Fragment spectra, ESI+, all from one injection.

{"Spectrum": "F1", "Z": "1+", "PrecursorMz": 500.3800, "mz": [97.0650,99.0806,101.0963,115.0756,117.0548,117.0912,131.0705,145.0861,157.1227,175.1332,233.1752,291.2170,483.3532], "intensity": [2,6,6,19,6,100,4,4,3,43,16,5,5], "label": ["","C6H11O+","C6H13O+","C6H11O2+","C5H9O3+","C6H13O2+","","C7H13O3+","","C9H19O3+","C12H25O4+","","C24H51O9+ (loss of NH3)"]}
Likely PPG (8), CC(O)COC(C)COC(C)COC(C)COC(C)COC(C)COC(C)COC(C)CO (C24H50O9, [M+NH4]+). Class: Organooxygen compounds. Observed at 7.8 min.
Chance of each structure for C24H50O9 [M+NH4]+: PPG (8), CC(O)COC(C)COC(C)COC(C)COC(C)COC(C)COC(C)COC(C)CO, p=77% | OCCCOCCCOCCCOCCCOCCCOCCCOCCCOCCCO, p=5% | CC(O)COC(C)COC(C)COC(C)COCC(C)OCC(C)OCC(C)OCC(C)O, p=4% | none of these, p=14%

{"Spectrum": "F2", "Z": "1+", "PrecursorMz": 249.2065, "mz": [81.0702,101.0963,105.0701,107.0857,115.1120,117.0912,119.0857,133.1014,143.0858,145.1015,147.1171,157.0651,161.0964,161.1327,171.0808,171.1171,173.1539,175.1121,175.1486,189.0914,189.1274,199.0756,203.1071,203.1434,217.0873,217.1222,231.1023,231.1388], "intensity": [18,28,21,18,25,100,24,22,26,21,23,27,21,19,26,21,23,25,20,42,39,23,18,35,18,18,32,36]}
Tentative composition C13H29O4+. This scan alone may not settle the call. Observed at 7.9 min.

{"Spectrum": "F3", "Z": "1+", "PrecursorMz": 412.2548, "mz": [87.0442,117.0548,131.0705,141.0912,145.0861,189.1123,412.2507], "intensity": [4,8,100,14,38,3,3], "label": ["","C5H9O3+","C6H11O3+","C8H13O2+","C7H13O3+","","precursor"]}
Ion C18H38NO9+, likely [M+NH4]+ of C18H34O9; structure open. Observed at 7.9 min.

{"Spectrum": "F4", "Z": "1+", "PrecursorMz": 483.3534, "mz": [79.0545,81.0702,85.0652,87.0443,89.0598,93.0700,95.0857,97.0649,99.0442,99.0806,101.0964,107.0858,109.0652,109.1013,115.0756,117.0549,117.0912,119.0856,121.1013,123.0807,125.0963,131.0705,145.0863,149.0967,157.1224,175.1333,233.1750,447.3461], "intensity": [3,6,3,3,4,3,4,5,3,13,6,4,2,3,23,10,100,3,2,2,2,6,11,2,4,28,10,3], "label": ["","C6H9+","","","C4H9O2+","","","C6H9O+","","C6H11O+","C6H13O+","","","","C6H11O2+","C5H9O3+","C6H13O2+","","","","","C6H11O3+","C7H13O3+","","C9H17O2+","C9H19O3+","C12H25O4+",""]}
[M+H]+ of C24H50O9; best candidate, uncertain: PPG (8), CC(O)COC(C)COC(C)COC(C)COC(C)COC(C)COC(C)COC(C)CO. Class: Organooxygen compounds. Observed at 7.9 min.
Chance of each structure for C24H50O9 [M+H]+: PPG (8), CC(O)COC(C)COC(C)COC(C)COC(C)COC(C)COC(C)COC(C)CO, p=60% | CC(O)COC(C)COC(C)COC(C)COCC(C)OCC(C)OCC(C)OCC(C)O, p=6% | OCCCOCCCOCCCOCCCOCCCOCCCOCCCOCCCO, p=6% | none of these, p=28%

{"Spectrum": "F5", "PrecursorMz": 498.3643, "mz": [87.0443,87.0807,89.0598,97.0650,99.0806,101.0599,101.0963,115.0756,117.0548,117.0912,131.0705,133.0862,145.0862,155.1434,173.1178,175.1332,231.1597,233.1753], "intensity": [4,3,2,21,4,2,4,100,5,69,17,3,9,3,6,27,4,8], "label": ["","","","C6H9O+","C6H11O+","","C6H13O+","C6H11O2+","C5H9O3+","C6H13O2+","C6H11O3+","","C7H13O3+","","C9H17O3+","C9H19O3+","","C12H25O4+"]}
Ion C24H52NO9+, likely [M+NH4]+ of C24H48O9; structure open. Observed at 8.0 min.

{"Spectrum": "F6", "Z": "1+", "PrecursorMz": 500.3803, "mz": [81.0702,87.0444,89.0600,97.0651,99.0807,101.0963,115.0756,116.0789,117.0550,117.0912,131.0705,157.1228,159.1380,173.1177,175.1333,233.1753,291.2171,447.3477,483.3541], "intensity": [4,2,2,7,9,7,36,3,6,100,4,5,3,2,43,20,5,2,8], "label": ["","","","C6H9O+","C6H11O+","C6H13O+","C6H11O2+","","C5H9O3+","C6H13O2+","C6H11O3+","C9H17O2+","","","C9H19O3+","C12H25O4+","","","C24H51O9+ (loss of NH3)"]}
Likely PPG (8), CC(O)COC(C)COC(C)COC(C)COC(C)COC(C)COC(C)COC(C)CO (C24H50O9, [M+NH4]+). Class: Organooxygen compounds. Observed at 8.0 min.
Chance of each structure for C24H50O9 [M+NH4]+: PPG (8), CC(O)COC(C)COC(C)COC(C)COC(C)COC(C)COC(C)COC(C)CO, p=75% | OCCCOCCCOCCCOCCCOCCCOCCCOCCCOCCCO, p=5% | CC(O)COC(C)COC(C)COC(C)COCC(C)OCC(C)OCC(C)OCC(C)O, p=4% | none of these, p=16%

{"Spectrum": "F7", "Z": "1+", "PrecursorMz": 366.2857, "mz": [81.0702,83.0858,97.0650,99.0806,101.0963,111.0806,115.0755,117.0548,117.0912,129.0912,143.1069,155.1069,157.1226,161.0813,171.0113,171.1019,175.1332,179.0918,183.1019,185.0269,189.1124,197.1538,215.1283,215.1638,289.1441,303.1596,335.1511,349.2591], "intensity": [8,18,5,20,7,18,21,15,12,2,25,5,54,3,3,3,5,3,21,4,6,3,100,4,2,2,3,10], "label": ["C6H9+","C6H11+","C6H9O+","C6H11O+","C6H13O+","C7H11O+","C6H11O2+","C5H9O3+","C6H13O2+","","C8H15O2+","C9H15O2+","C9H17O2+","","","","C9H19O3+ (loss of C9H21NO3)","","C10H15O3+ (loss of C8H25NO3)","","C9H17O4+ (loss of C9H23NO2)","","","","","","","C18H37O6+ (loss of NH3)"]}
Ion C18H40NO6+, likely [M+NH4]+ of C18H36O6; structure open. Observed at 8.2 min.
Chance of each structure for C18H36O6 [M+NH4]+: 1,5,9,13,17,21-hexaoxacyclotetracosane, C1COCCCOCCCOCCCOCCCOCCCOC1, p=29% | CC1COC(C)COC(C)COC(C)COC(C)COC(C)CO1, p=9% | none of these, p=62%

{"Spectrum": "F8", "Z": "1+", "PrecursorMz": 456.3539, "mz": [81.0702,83.0858,87.0443,87.0806,89.0599,95.0856,99.0805,101.0597,101.0964,103.0755,115.0757,117.0548,117.0912,119.0855,129.0550,131.0705,131.1069,133.0862,133.1014,145.0862,171.1019,173.1176,175.1333,189.1489,227.1799,233.1756,385.2769,439.3285], "intensity": [14,9,13,10,24,12,8,13,17,17,23,71,100,9,9,89,84,9,9,54,8,15,36,19,13,12,9,12], "label": ["C6H9+","C6H11+","C4H7O2+","C5H11O+","C4H9O2+","C7H11+","C6H11O+","C5H9O2+","C6H13O+","C5H11O2+","C6H11O2+","C5H9O3+","C6H13O2+","C9H11+","C6H9O3+","C6H11O3+","C7H15O2+","","","C7H13O3+","C9H15O3+","C9H17O3+","C9H19O3+","C10H21O3+","C17H23+","C12H25O4+","","C22H47O8+ (loss of NH3)"]}
Ion C22H50NO8+, likely [M+NH4]+ of C22H46O8; structure open. Observed at 8.3 min.

{"Spectrum": "F9", "Z": "1+", "PrecursorMz": 558.4219, "mz": [99.0806,101.0963,115.0756,117.0912,131.0705,157.1226,175.1332,233.1752,291.2171,541.3950], "intensity": [5,5,15,100,2,2,43,14,4,2], "label": ["C6H11O+","C6H13O+","C6H11O2+","C6H13O2+","","","C9H19O3+","C12H25O4+","C15H31O5+",""]}
[M+NH4]+ of C27H56O10; best candidate, uncertain: PPG (9), CC(O)COC(C)COC(C)COC(C)COC(C)COC(C)COC(C)COC(C)COC(C)CO. Class: Organooxygen compounds. Observed at 8.3 min.
Chance of each structure for C27H56O10 [M+NH4]+: PPG (9), CC(O)COC(C)COC(C)COC(C)COC(C)COC(C)COC(C)COC(C)COC(C)CO, p=67% | none of these, p=33%

{"Spectrum": "F10", "Z": "1+", "PrecursorMz": 371.2414, "mz": [81.0702,89.0598,91.0544,93.0701,95.0857,99.0442,105.0699,107.0856,109.1015,119.0858,121.1013,131.0860,133.1013,135.1170,145.1016,147.1171,149.0965,157.1018,159.1171,173.1325,229.1233,243.1393,283.0603,329.1935,339.1642,353.1777,353.2186,371.2422], "intensity": [7,4,3,6,7,3,4,7,5,5,5,3,5,4,4,4,4,3,4,3,3,3,3,11,8,5,5,100], "label": ["C6H9+","C4H9O2+","C7H7+","C7H9+","C7H11+","C5H7O2+","C8H9+","C8H11+","C8H13+","C9H11+","C9H13+","C10H11+","","C10H15+","C11H13+","C11H15+","C10H13O+","C12H13+","C12H15+","C13H17+ (loss of C5H19NaO6)","","","","C15H30NaO6+ (loss of C3H6)","","","","precursor"]}
Ion C18H36NaO6+, likely [M+Na]+ of C18H36O6; structure open. This ion alone may not settle the call. Observed at 8.4 min.

{"Spectrum": "F11", "Z": "1+", "PrecursorMz": 470.3331, "mz": [85.0650,87.0443,89.0599,97.0649,103.0755,115.0756,117.0548,117.0912,129.0912,131.0705,133.0861,145.0862,161.0810,175.1332,189.0764,203.1276,233.1752], "intensity": [2,16,6,3,2,7,18,41,16,29,4,100,2,15,2,3,5], "label": ["","C4H7O2+","C4H9O2+","","","C6H11O2+","C5H9O3+","C6H13O2+","C7H13O2+","C6H11O3+","","C7H13O3+","","C9H19O3+","","","C12H25O4+"]}
Ion C22H48NO9+, likely [M+NH4]+ of C22H44O9; structure open. Observed at 8.4 min.

{"Spectrum": "F12", "Z": "1+", "PrecursorMz": 349.2591, "mz": [81.0701,93.0700,95.0857,99.0805,105.0701,107.0858,109.0650,109.1014,115.0755,119.0857,121.1013,133.1014,145.1016,157.1017,157.1225,159.1171,161.0964,175.1121,203.1068,229.1232,257.1549,271.1335,271.1699,285.1854,299.1655,303.1958,317.1759,331.1903], "intensity": [86,58,94,58,54,73,47,66,47,88,57,80,70,50,84,48,52,76,92,58,48,66,83,100,57,54,55,96], "label": ["C6H9+","C7H9+","C7H11+","C6H11O+","C8H9+","C8H11+","C7H9O+","C8H13+","C6H11O2+","C9H11+","C9H13+","","C11H13+","C12H13+ (loss of C6H24O6)","C9H17O2+ (loss of C9H20O4)","C12H15+ (loss of C6H22O6)","C11H13O+ (loss of C7H24O5)","C12H15O+ (loss of C6H22O5)","","","","","","","","","",""]}
Tentative composition C18H37O6+. This scan alone may not settle the call. Observed at 8.4 min.

{"Spectrum": "F13", "Z": "1+", "PrecursorMz": 541.3953, "mz": [97.0650,99.0806,101.0963,115.0756,117.0912,157.1228,175.1332,233.1752], "intensity": [3,6,5,17,100,3,31,8], "label": ["","C6H11O+","C6H13O+","C6H11O2+","C6H13O2+","","C9H19O3+","C12H25O4+"]}
[M+H]+ of C27H56O10; best candidate, uncertain: PPG (9), CC(O)COC(C)COC(C)COC(C)COC(C)COC(C)COC(C)COC(C)COC(C)CO. Class: Organooxygen compounds. Observed at 8.4 min.
Chance of each structure for C27H56O10 [M+H]+: PPG (9), CC(O)COC(C)COC(C)COC(C)COC(C)COC(C)COC(C)COC(C)COC(C)CO, p=67% | none of these, p=33%

{"Spectrum": "F14", "Z": "1+", "PrecursorMz": 558.4219, "mz": [99.0806,101.0963,115.0756,117.0912,131.0705,157.1225,175.1332,233.1752,291.2170,541.3958], "intensity": [6,5,17,100,3,3,43,15,4,3], "label": ["C6H11O+","C6H13O+","C6H11O2+","C6H13O2+","","","C9H19O3+","C12H25O4+","C15H31O5+",""]}
[M+NH4]+ of C27H56O10; best candidate, uncertain: PPG (9), CC(O)COC(C)COC(C)COC(C)COC(C)COC(C)COC(C)COC(C)COC(C)CO. Class: Organooxygen compounds. Observed at 8.4 min.
Chance of each structure for C27H56O10 [M+NH4]+: PPG (9), CC(O)COC(C)COC(C)COC(C)COC(C)COC(C)COC(C)COC(C)COC(C)CO, p=67% | none of these, p=33%

{"Spectrum": "F15", "Z": "1+", "PrecursorMz": 541.3952, "mz": [81.0702,97.0649,99.0806,101.0963,115.0756,117.0912,157.1226,175.1332,233.1751], "intensity": [2,3,8,6,20,100,3,30,8], "label": ["","","C6H11O+","C6H13O+","C6H11O2+","C6H13O2+","","C9H19O3+","C12H25O4+"]}
[M+H]+ of C27H56O10; best candidate, uncertain: PPG (9), CC(O)COC(C)COC(C)COC(C)COC(C)COC(C)COC(C)COC(C)COC(C)CO. Class: Organooxygen compounds. Observed at 8.5 min.
Chance of each structure for C27H56O10 [M+H]+: PPG (9), CC(O)COC(C)COC(C)COC(C)COC(C)COC(C)COC(C)COC(C)COC(C)CO, p=67% | none of these, p=33%

{"Spectrum": "F16", "Z": "1+", "PrecursorMz": 586.4528, "mz": [81.0701,87.0442,89.0597,95.0858,97.0648,99.0805,101.0599,101.0964,103.0755,107.0857,115.0756,117.0548,117.0912,131.0706,133.0863,135.1172,145.0863,157.1229,175.1332,197.1545,233.1753,291.2180,447.3490,541.3961], "intensity": [3,4,4,2,4,7,3,6,6,2,19,15,100,22,3,2,3,6,50,3,17,5,3,4], "label": ["","","","","","C6H11O+","","C6H13O+","C5H11O2+","","C6H11O2+","C5H9O3+","C6H13O2+","C6H11O3+","","","","C9H17O2+","C9H19O3+","","C12H25O4+","C15H31O5+","",""]}
Ion C29H64NO10+, likely [M+NH4]+ of C29H60O10; structure open. Class: Organooxygen compounds. Observed at 8.5 min.
Chance of each structure for C29H60O10 [M+NH4]+: CCOCC(C)OCC(C)OCC(C)OCC(C)OCC(C)OCC(C)OCC(C)OCC(C)OCC(C)O, p=35% | CCOC(C)COC(C)COC(C)COC(C)COC(C)COC(C)COC(C)COC(C)COC(C)CO, p=27% | none of these, p=38%

{"Spectrum": "F17", "Z": "1+", "PrecursorMz": 558.4220, "mz": [87.0443,97.0649,99.0806,101.0963,115.0756,117.0548,117.0912,131.0705,145.0861,157.1228,175.1331,233.1751,291.2170,541.3959], "intensity": [2,3,8,7,23,15,100,9,9,3,43,17,4,3], "label": ["","","C6H11O+","C6H13O+","C6H11O2+","C5H9O3+","C6H13O2+","C6H11O3+","C7H13O3+","","C9H19O3+","C12H25O4+","C15H31O5+",""]}
[M+NH4]+ of C27H56O10; best candidate, uncertain: PPG (9), CC(O)COC(C)COC(C)COC(C)COC(C)COC(C)COC(C)COC(C)COC(C)CO. Class: Organooxygen compounds. Observed at 8.5 min.
Chance of each structure for C27H56O10 [M+NH4]+: PPG (9), CC(O)COC(C)COC(C)COC(C)COC(C)COC(C)COC(C)COC(C)COC(C)CO, p=66% | none of these, p=34%

{"Spectrum": "F18", "Z": "1+", "PrecursorMz": 514.3591, "mz": [87.0442,101.0599,117.0548,117.0911,131.0705,143.1069,145.0862,161.0812,175.1331,189.1123], "intensity": [6,2,27,6,100,3,47,3,2,4], "label": ["C4H7O2+","","C5H9O3+","C6H13O2+","C6H11O3+","","C7H13O3+","","",""]}
Ion C24H52NO10+, likely [M+NH4]+ of C24H48O10; structure open. Class: Organooxygen compounds. Observed at 8.5 min.
Chance of each structure for C24H48O10 [M+NH4]+: CC(O)COC(C)COC(C)COC(C)COC(C)COC(C)COC(C)COC(C)C(=O)O (in silico), p=13% | CC(O)COC(C)COC(C)COC(C)COC(C)COC(C)COC(C)COCCC(=O)O, p=10% | CC(O)COC(C)COC(C)COC(C)C(=O)OC(C)COC(C)COC(C)COC(C)CO, p=4% | none of these, p=73%

{"Spectrum": "F19", "Z": "1+", "PrecursorMz": 249.1489, "mz": [93.0713,105.0714,107.0870,119.0857,133.1013,143.0857,145.1014,147.0806,147.1170,157.1014,161.0963,161.1328,171.0807,171.1170,173.0963,175.0756,175.1121,175.1483,189.0913,189.1275,189.1639,203.1434,217.0865,217.1215,231.1023,231.1384,231.1741,249.1478], "intensity": [14,21,18,25,25,21,28,18,26,22,19,25,51,30,15,18,25,25,82,50,17,30,100,33,21,36,14,62], "label": ["","","","C9H11+ (loss of C6H10O3)","","C11H11+ (loss of C4H10O3)","C11H13+ (loss of C4H8O3)","C10H11O+ (loss of C5H10O2)","C11H15+ (loss of C4H6O3)","C12H13+ (loss of C3H8O3)","C11H13O+ (loss of C4H8O2)","C12H17+ (loss of C3H4O3)","C12H11O+ (loss of C3H10O2)","C13H15+ (loss of C2H6O3)","C12H13O+ (loss of C3H8O2)","C11H11O2+ (loss of C4H10O)","C12H15O+ (loss of C3H6O2)","C13H19+ (loss of C2H2O3)","C12H13O2+ (loss of C3H8O)","C13H17O+ (loss of C2H4O2)","","C14H19O+ (loss of CH2O2)","","","","C15H19O2+ (loss of H2O)","","precursor"]}
Ion C15H21O3+, likely [M+H]+ of C15H20O3; structure open. Observed at 8.5 min.

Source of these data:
Source given for the study: environmental samples
Mass spectrometer: Q Exactive
Study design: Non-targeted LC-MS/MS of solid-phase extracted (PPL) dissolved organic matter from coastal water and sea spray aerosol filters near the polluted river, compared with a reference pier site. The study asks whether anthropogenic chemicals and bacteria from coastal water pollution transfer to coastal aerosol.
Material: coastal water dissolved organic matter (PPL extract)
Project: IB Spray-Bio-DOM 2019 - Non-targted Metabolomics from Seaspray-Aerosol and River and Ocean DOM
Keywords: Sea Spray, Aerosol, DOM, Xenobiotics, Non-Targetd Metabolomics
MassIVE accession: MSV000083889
